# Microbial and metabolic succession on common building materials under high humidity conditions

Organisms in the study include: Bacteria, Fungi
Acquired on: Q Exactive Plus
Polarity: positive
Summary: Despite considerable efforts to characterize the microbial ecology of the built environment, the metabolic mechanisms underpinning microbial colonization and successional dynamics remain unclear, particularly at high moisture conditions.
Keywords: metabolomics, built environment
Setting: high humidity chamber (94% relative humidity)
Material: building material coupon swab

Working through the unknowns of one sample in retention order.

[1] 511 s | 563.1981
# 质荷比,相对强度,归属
130.0650,36,
154.0466,66,C5H9NNaO3+
185.0445,43,C8H9O5+
228.0988,314,C12H15NNaO2+
246.1093,733,C12H17NNaO3+
247.1131,62,
252.0634,46,C13H11NNaO3+
271.1038,38,
272.0880,376,C13H15NNaO4+
273.0933,38,
289.1150,542,C13H18N2NaO4+
290.1219,27,
366.0938,58,C18H17NNaO6+
403.1477,181,
406.1617,444,C22H25NNaO5+
407.1651,43,
431.1578,61,C23H24N2NaO5+
432.1409,999,C23H23NNaO6+
433.1446,134,
ID: C28H32N2NaO9+; most likely C28H32N2O9 as [M+Na]+. No structure assigned. Another ion of the same compound would help confirm this.

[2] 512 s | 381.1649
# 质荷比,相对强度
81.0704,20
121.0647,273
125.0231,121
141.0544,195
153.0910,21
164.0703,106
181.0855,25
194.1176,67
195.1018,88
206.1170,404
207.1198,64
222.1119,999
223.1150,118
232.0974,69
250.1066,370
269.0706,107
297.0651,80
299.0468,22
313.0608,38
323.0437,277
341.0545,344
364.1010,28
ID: Fragments with one fitting formula: 141.0544 C7H9O3+, 125.0231 C6H5O3+, 121.0647 C8H9O+.

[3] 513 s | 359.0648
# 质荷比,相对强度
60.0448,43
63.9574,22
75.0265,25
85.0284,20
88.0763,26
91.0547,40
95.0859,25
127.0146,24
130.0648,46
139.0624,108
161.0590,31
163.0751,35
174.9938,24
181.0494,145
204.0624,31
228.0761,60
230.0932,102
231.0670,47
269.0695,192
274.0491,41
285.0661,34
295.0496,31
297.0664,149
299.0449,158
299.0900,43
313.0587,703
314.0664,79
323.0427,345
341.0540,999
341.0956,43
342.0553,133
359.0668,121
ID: Neutral losses: H2O to 341.0540, C2H4O2 to 299.0449. Candidate ion formulas, none certain: C12H15N4O7S+ (76% of fragment height).

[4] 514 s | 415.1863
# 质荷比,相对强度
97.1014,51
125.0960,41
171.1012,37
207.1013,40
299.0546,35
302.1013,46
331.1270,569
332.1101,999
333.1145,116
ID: Tentative composition C22H27N2O6+. Another ion of the same compound would help confirm this.

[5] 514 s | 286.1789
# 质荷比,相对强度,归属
55.0548,39,
63.0001,44,
64.0752,27,
64.9971,35,
69.0704,329,C5H9+
79.0548,27,
81.0702,80,C6H9+
83.0858,71,C6H11+
86.0967,28,
91.0545,999,C7H7+
95.0857,58,C7H11+
98.9844,65,
105.0333,115,C7H5O+
106.0372,46,
107.0860,51,C8H11+
109.1013,152,C8H13+
111.1168,173,C8H15+
117.0704,39,
121.1012,50,C9H13+
123.0810,35,
125.0005,37,
129.0695,37,
133.1010,48,C10H13+
142.1224,226,C8H16NO+
145.0646,138,C10H9O+
145.1011,42,C11H13+
160.9762,51,
168.1379,437,C10H18NO+
199.0750,248,C13H11O2+ (C5H13N lost)
205.1593,38,
208.7794,31,
209.0834,34,
250.1100,47,
259.0591,245,
286.1819,77,precursor
ID: C18H24NO2+; most likely C18H23NO2 as [M+H]+. No structure assigned.

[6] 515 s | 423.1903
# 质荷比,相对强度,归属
95.0862,25,
109.1014,23,
113.9324,20,
125.0230,338,C6H5O3+
138.0550,71,C7H8NO2+
160.0755,96,C10H10NO+
195.1011,121,C11H15O3+
202.0856,29,
210.1116,151,C11H16NO3+
211.1157,25,
214.0862,100,C13H12NO2+
229.0966,999,C13H13N2O2+
230.0996,134,
286.0380,31,
347.1750,22,
367.1293,20,
391.1651,70,C23H23N2O4+ (CH4O lost)
423.1905,497,precursor
ID: C24H27N2O5+; most likely C24H26N2O5 as [M+H]+. No structure assigned.

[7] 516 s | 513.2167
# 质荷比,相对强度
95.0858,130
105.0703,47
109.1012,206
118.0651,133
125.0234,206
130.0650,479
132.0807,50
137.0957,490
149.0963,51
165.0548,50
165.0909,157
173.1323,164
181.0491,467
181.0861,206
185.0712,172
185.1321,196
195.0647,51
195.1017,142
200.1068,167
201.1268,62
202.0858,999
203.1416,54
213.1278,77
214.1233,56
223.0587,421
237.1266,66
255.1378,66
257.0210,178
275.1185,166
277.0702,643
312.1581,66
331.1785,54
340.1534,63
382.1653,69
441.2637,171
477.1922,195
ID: Fragments with one fitting formula: 173.1323 C13H17+, 149.0963 C10H13O+, 132.0807 C9H10N+, 130.0650 C9H8N+, 125.0234 C6H5O3+, 118.0651 C8H8N+, 109.1012 C8H13+, 95.0858 C7H11+. Commonly read as 130.0650 (indole methylene), though other structures fit.

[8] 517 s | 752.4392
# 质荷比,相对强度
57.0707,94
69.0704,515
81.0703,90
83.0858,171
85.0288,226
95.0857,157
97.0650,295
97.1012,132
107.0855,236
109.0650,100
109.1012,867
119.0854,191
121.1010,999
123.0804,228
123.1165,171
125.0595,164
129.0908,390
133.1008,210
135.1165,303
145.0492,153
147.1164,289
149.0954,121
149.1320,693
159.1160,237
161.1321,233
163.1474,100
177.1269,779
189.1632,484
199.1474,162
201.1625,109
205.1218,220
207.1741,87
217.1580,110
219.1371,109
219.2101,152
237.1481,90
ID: Candidate ion formulas, none certain: C36H66NO15+ (100% of fragment height). If right, neutral C36H62O15, [M+NH4]+. Assuming C36H66NO15+: fragment formulas: 237.1481 C14H21O3+, 219.2101 C16H27+, 219.1371 C14H19O2+, 217.1580 C15H21O+, 207.1741 C14H23O+, 205.1218 C13H17O2+, 199.1474 C15H19+, 189.1632 C14H21+, 177.1269 C12H17O+, 163.1474 C12H19+, 161.1321 C12H17+, 159.1160 C12H15+, 149.1320 C11H17+, 149.0954 C10H13O+, 147.1164 C11H15+, 145.0492 C6H9O4+, 135.1165 C10H15+, 133.1008 C10H13+, 129.0908 C7H13O2+, 125.0595 C7H9O2+, 123.1165 C9H15+, 123.0804 C8H11O+, 121.1010 C9H13+, 119.0854 C9H11+, 109.1012 C8H13+, 109.0650 C7H9O+, 107.0855 C8H11+, 97.1012 C7H13+, 97.0650 C6H9O+, 95.0857 C7H11+, 85.0288 C4H5O2+, 83.0858 C6H11+, 81.0703 C6H9+, 69.0704 C5H9+, 57.0707 C4H9+.

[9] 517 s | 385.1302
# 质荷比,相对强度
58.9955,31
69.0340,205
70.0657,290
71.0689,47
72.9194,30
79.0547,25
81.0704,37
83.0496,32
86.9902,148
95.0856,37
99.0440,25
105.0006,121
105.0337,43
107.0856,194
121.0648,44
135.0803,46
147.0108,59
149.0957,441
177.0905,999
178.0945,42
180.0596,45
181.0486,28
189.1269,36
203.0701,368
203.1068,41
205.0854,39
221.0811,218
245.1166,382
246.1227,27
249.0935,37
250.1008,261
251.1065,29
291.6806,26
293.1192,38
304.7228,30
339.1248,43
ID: Fragments with one fitting formula: 107.0856 C8H11+, 70.0657 C4H8N+, 69.0340 C4H5O+. Commonly read as 70.0657 (proline immonium), though other structures fit.

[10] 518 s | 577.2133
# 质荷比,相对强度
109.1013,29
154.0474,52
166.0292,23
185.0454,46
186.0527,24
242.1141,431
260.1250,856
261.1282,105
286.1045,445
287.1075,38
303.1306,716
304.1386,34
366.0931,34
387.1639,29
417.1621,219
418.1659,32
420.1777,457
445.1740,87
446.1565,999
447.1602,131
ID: Candidate ion formulas, none certain: C29H34N2NaO9+ (97% of fragment height).

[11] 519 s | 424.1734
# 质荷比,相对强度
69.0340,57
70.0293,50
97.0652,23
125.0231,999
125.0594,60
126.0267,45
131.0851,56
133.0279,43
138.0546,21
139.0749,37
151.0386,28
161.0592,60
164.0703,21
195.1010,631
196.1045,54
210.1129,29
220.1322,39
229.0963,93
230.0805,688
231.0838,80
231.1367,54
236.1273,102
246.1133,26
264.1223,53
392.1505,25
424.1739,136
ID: Fragments with one fitting formula: 131.0851 C10H11+, 125.0594 C7H9O2+, 125.0231 C6H5O3+, 70.0293 C3H4NO+, 69.0340 C4H5O+. Candidate ion formulas, none certain: C16H30N3O8S+ (100% of fragment height).

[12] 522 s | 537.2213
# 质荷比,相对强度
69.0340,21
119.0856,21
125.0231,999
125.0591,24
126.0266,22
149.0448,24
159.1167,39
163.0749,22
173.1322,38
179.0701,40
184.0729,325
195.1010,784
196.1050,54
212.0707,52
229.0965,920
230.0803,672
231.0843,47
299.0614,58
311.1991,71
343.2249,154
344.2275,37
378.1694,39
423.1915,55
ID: Fragments with one fitting formula: 125.0231 C6H5O3+. Candidate ion formulas, none certain: C29H33N2O8+ (91% of fragment height).

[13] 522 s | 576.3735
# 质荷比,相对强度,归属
69.0704,173,C5H9+
83.0860,107,C6H11+
95.0858,151,C7H11+
97.0649,292,C6H9O+
107.0856,162,C8H11+
109.1012,805,C8H13+
113.0597,110,C6H9O2+
115.0752,130,C6H11O2+
119.0855,130,C9H11+
121.1010,999,C9H13+
123.0801,139,C8H11O+
123.1166,109,C9H15+
133.1008,213,C10H13+
135.1167,223,C10H15+
147.1163,213,C11H15+
149.0958,193,C10H13O+
149.1321,300,C11H17+
159.1163,250,C12H15+
161.1319,220,C12H17+
169.0852,205,C9H13O3+
173.1321,191,C13H17+
177.1268,533,C12H17O+
177.1626,106,C13H21+
187.1476,105,C14H19+
189.1633,280,C14H21+
191.1786,194,C14H23+
205.1217,398,C13H17O2+
223.1324,126,C13H19O3+
260.1249,193,
303.1291,122,C10H23O10+
420.1763,132,
446.1561,258,
502.0872,114,
515.1319,144,
517.1112,237,
518.1147,177,
ID: Tentative composition C29H54NO10+. This spectrum alone may not be enough to confirm it.

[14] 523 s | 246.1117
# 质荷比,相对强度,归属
70.0656,999,C4H8N+
91.0545,103,C7H7+
101.8812,52,
102.9711,51,
106.9247,53,
109.0646,57,C7H9O+
111.0442,69,C6H7O2+
125.0229,69,C6H5O3+
129.1282,54,
217.0860,90,C13H13O3+ (CH3N lost)
223.8041,57,
232.0364,392,
ID: Tentative composition C14H16NO3+.

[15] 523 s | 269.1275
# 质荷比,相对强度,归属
56.0357,25,
59.0495,28,
64.8879,23,
67.0549,42,C5H7+
81.0702,38,
93.0705,28,
95.0857,38,
109.1014,36,
130.0651,48,C9H8N+
149.1322,36,
179.0334,62,
183.0921,129,C12H11N2+ (C4H6O2 lost)
187.0071,34,
193.0856,32,
194.0973,56,
195.0299,49,
196.0981,222,
207.1377,34,
210.0920,72,C14H12NO+ (C2H5NO lost)
223.0229,999,
223.0430,49,
223.1217,268,C15H15N2+ (CH2O2 lost)
224.0257,229,
225.1386,60,C15H17N2+ (CO2 lost)
236.0935,327,C15H12N2O+•
238.0860,71,C15H12NO2+ (CH5N lost)
240.9783,31,
241.0340,136,
251.1172,930,C16H15N2O+ (H2O lost)
252.1215,55,
269.1278,679,precursor
ID: C16H17N2O2+; most likely C16H16N2O2 as [M+H]+. No structure assigned.
Chance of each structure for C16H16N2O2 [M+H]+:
Rugulovasine B, CNC1Cc2c[nH]c3cccc(c23)C12C=C(C)C(=O)O2: 0.21
CC1=CC2(O)c3cccc4[nH]cc(c34)CC2N(C)C1=O: 0.14
CN1C=C(C(=O)O)C2CC1Cc1c[nH]c3cccc2c13: 0.03
none of these: 0.62

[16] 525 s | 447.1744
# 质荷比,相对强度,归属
81.0702,30,
95.0858,32,
107.0857,34,
109.1004,27,
113.9367,22,
121.1008,26,
125.0958,25,
128.0343,42,C5H6NO3+
133.1013,38,
151.0392,32,
173.0949,25,
210.9674,24,
226.0673,28,
229.0496,49,C13H9O4+
240.0659,37,
258.0765,143,C14H12NO4+
260.0913,144,C14H14NO4+
286.0702,999,C15H12NO5+
287.0739,121,
303.0967,29,
304.0808,111,C15H14NO6+
424.1988,27,
ID: Tentative composition C22H27N2O8+.
